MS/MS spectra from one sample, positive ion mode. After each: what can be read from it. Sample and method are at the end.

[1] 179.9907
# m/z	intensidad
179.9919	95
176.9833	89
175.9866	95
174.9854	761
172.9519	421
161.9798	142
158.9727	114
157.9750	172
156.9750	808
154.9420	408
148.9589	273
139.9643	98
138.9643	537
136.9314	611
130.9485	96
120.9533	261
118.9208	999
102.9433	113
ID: Likely inorganic or metal-containing ion. Retention time: 0.3 min.

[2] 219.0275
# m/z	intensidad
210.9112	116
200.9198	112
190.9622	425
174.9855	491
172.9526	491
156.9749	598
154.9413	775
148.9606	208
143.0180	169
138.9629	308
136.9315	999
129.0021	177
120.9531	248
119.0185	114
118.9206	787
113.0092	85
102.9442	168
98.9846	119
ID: Likely inorganic or metal-containing ion. Retention time: 0.3 min.

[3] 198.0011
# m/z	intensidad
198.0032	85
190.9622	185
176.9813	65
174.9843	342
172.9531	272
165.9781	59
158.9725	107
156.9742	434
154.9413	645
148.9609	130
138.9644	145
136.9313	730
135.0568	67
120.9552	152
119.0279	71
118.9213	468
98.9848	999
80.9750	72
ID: Likely inorganic or metal-containing ion. Retention time: 0.3 min.

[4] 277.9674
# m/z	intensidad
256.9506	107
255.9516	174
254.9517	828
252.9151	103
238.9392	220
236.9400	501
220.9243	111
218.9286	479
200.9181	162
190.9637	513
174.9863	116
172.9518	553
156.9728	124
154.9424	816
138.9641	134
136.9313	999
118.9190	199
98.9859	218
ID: Likely inorganic or metal-containing ion. Retention time: 0.3 min.

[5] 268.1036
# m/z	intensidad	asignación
152.0575	92	C5H6N5O+
150.0554	110	C8H8NO2+
137.0455	382
136.0616	999	C5H6N5+
122.0606	33
119.0361	67	C5H3N4+
110.0351	33
ID: Tentatively Adenosine, Nc1ncnc2c1ncn2C1OC(CO)C(O)C1O (C10H13N5O4, [M+H]+). Likely class: Purine nucleosides. Retention time: 0.4 min.
Structure candidates for C10H13N5O4 [M+H]+, most likely first: Adenosine, Nc1ncnc2c1ncn2C1OC(CO)C(O)C1O (0.65); 2'-Deoxyguanosine, N=c1nc(O)c2ncn(C3CC(O)C(CO)O3)c2[nH]1 (0.03); other (0.32)

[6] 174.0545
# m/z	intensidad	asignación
156.9590	34
147.0637	48
146.0599	320	C9H8NO+ (loss of CO)
129.0531	159
128.0495	999	C9H6N+ (loss of CH2O2)
90.9027	72
84.9590	41
77.0386	30
ID: Tentatively 2-quinolinecarboxylic acid, O=C(O)c1ccc2ccccc2n1 (C10H7NO2, [M+H]+). Retention time: 1.4 min.
Structure candidates for C10H7NO2 [M+H]+, most likely first: 2-quinolinecarboxylic acid, O=C(O)c1ccc2ccccc2n1 (0.64); other (0.36)

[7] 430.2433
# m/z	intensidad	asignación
385.0608	55
331.2112	41	C17H31O6+ (loss of C4H5NO2)
242.1405	97	C12H20NO4+
217.1258	119
216.1234	999	C10H18NO4+
176.0947	53
159.0652	405	C7H11O4+ (*CCOC(=O)CCC(=O)OC)
138.0894	48
123.1169	109	C9H15+
115.0401	171	C5H7O3+ (*C(=O)CCC(=O)OC)
102.0933	66
99.0442	127	C5H7O2+
81.0708	78	C6H9+
ID: Likely COC(=O)CCC(=O)OCCN1C(C)(C)CC(OC(=O)CCC(=O)OC)CC1(C)C (C21H35NO8, [M+H]+). Likely class: Carboxylic acids and derivatives. Retention time: 3.5 min.
Structure candidates for C21H35NO8 [M+H]+, most likely first: COC(=O)CCC(=O)OCCN1C(C)(C)CC(OC(=O)CCC(=O)OC)CC1(C)C (0.78); other (0.22)

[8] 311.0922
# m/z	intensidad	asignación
311.0915	52	C18H15O5+ (precursor)
277.0873	65
275.0715	58	C18H11O3+ (loss of 2 H2O)
265.0857	139	C17H13O3+ (loss of CH2O2)
253.0857	87	C16H13O3+ (loss of C2H2O2)
249.0866	55
248.0786	197
247.0752	999	C17H11O2+ (loss of CH2O2 + H2O)
237.0929	120	C16H13O2+ (loss of C2H2O3)
231.0798	46	C17H11O+ (loss of CH4O4)
221.0953	61	C16H13O+ (loss of C2H2O4)
220.0839	40
219.0788	102
211.0754	99	C14H11O2+
191.0856	43	C15H11+
145.0650	85	C10H9O+
121.0290	51	C7H5O2+
107.0493	152	C7H7O+
ID: Ion C18H15O5+, likely [M+H]+ of C18H14O5; structure open. Retention time: 3.5 min.

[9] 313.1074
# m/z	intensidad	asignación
295.0963	210	C18H15O4+ (loss of H2O)
277.0867	234	C18H13O3+ (loss of 2 H2O)
268.1049	153
267.1012	999	C17H15O3+ (loss of CH2O2)
253.0856	116	C16H13O3+ (loss of C2H4O2)
250.0951	116
249.0911	633	C17H13O2+ (loss of CH2O2 + H2O)
239.1072	83	C16H15O2+ (loss of C2H2O3)
226.0948	93
225.0911	589	C15H13O2+ (loss of C3H4O3)
222.0990	79
221.0960	471	C16H13O+ (loss of C2H4O4)
210.0681	144
207.0808	251	C15H11O+
197.0957	119	C14H13O+
179.0846	122
173.0590	162	C11H9O2+
107.0492	120	C7H7O+
ID: Ion C18H17O5+, likely [M+H]+ of C18H16O5; structure open. Retention time: 3.7 min.

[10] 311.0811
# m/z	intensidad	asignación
311.0807	153	C12H15N4O4S+ (precursor)
245.1030	104	C12H13N4O2+ (loss of H2O2S)
230.0805	44
218.0229	108	C6H8N3O4S+ (*S(=O)(=O)Nc1cc(OC)nc(OC)n1)
173.0581	80
157.0805	54
156.0768	999	C6H10N3O2+ (*Nc1cc(OC)nc(OC)n1)
156.0113	377	C6H6NO2S+ (*S(=O)(=O)c1ccc(N)cc1)
155.0684	61
154.0614	110	C6H8N3O2+ (*Nc1cc(OC)nc(OC)n1)
141.0536	51
108.0449	353	C6H6NO+
92.0500	126	C6H6N+ (*c1ccc(N)cc1)
ID: Likely Sulfadimethoxine, COc1cc(NS(=O)(=O)c2ccc(N)cc2)nc(OC)n1 (C12H14N4O4S, [M+H]+). Likely class: Benzene and substituted derivatives. Retention time: 3.9 min.
Structure candidates for C12H14N4O4S [M+H]+, most likely first: Sulfadimethoxine, COc1cc(NS(=O)(=O)c2ccc(N)cc2)nc(OC)n1 (0.79); sulphamoprine, COc1cc(OC)nc(NS(=O)(=O)c2ccc(N)cc2)n1 (0.09); Sulfadoxine, COc1ncnc(NS(=O)(=O)c2ccc(N)cc2)c1OC (0.05); other (0.07)

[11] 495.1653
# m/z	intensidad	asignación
460.1468	49
459.1432	117	C27H23O7+ (loss of 2 H2O)
441.1311	119	C27H21O6+ (loss of 3 H2O)
425.1299	69
424.1261	412
423.1227	999	C27H19O5+ (loss of H8O4)
414.1404	109
413.1405	194	C26H21O5+ (loss of CH6O4)
405.1140	46	C27H17O4+ (loss of H10O5)
396.1287	60
395.1285	204	C26H19O4+
387.0999	36
382.1163	39
381.1120	40	C25H17O4+
371.1264	61	C24H19O4+
367.1313	59	C25H19O3+
353.1175	37
251.0714	61	C16H11O3+
ID: Ion formula probably C27H27O9+. Retention time: 3.9 min.

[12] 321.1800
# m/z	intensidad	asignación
277.0878	54
233.1631	84
196.0962	197	C10H14NO3+
189.0232	65
178.0833	211
169.1044	63
168.1015	877	C9H14NO2+
161.0103	55
151.0966	151
150.0919	999	C9H12NO+
137.0783	66
136.0763	761	C8H10NO+
126.0916	297	C7H12NO+
123.0834	52
109.0840	81
109.0639	96	C7H9O+
108.0816	659	C7H10N+
83.0863	188	C6H11+
ID: Ion C17H25N2O4+, likely [M+H]+ of C17H24N2O4; structure open. Retention time: 4.0 min.

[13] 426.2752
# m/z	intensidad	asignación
426.2719	324	C25H36N3O3+ (precursor)
302.1944	153
301.1895	999	C18H25N2O2+
300.1820	108
272.1543	185
259.0813	55
237.1142	64
197.0793	50
178.0895	59
139.0820	67
122.0956	90	C8H12N+
ID: Ion formula probably C25H36N3O3+. Retention time: 4.4 min.

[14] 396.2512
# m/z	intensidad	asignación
378.2573	39
322.2148	36
242.2488	225	C15H32NO+
237.1106	39
225.2426	134
224.2379	999	C15H30N+
209.0846	43
205.0842	32
157.0176	44
155.0101	80	C3H8O5P+
123.0417	56
119.0839	34
98.9844	35
97.0658	66	C6H9O+
84.0840	34
ID: Ion C18H39NO6P+, likely [M+H]+ of C18H38NO6P; structure open. Retention time: 5.7 min.

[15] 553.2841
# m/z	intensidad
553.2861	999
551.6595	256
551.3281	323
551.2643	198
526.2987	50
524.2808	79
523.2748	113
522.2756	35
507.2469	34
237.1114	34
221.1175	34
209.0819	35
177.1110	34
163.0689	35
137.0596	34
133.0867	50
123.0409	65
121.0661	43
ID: Losses from the precursor: CH2O to 523.2748. Small ions: 133.0867 C6H13O3+. Formula: undetermined. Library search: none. Retention time: 6.8 min.

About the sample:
Sample origin: Ceratotherium simum simum
Mass spectrometer: maXis
Preparation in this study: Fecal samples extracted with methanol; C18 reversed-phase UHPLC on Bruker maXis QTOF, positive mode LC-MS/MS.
Material: feces
Method: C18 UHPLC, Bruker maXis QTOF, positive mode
Extract: methanol
Study: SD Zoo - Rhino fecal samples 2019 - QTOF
Tags: rhino, transition, fecal metabolome
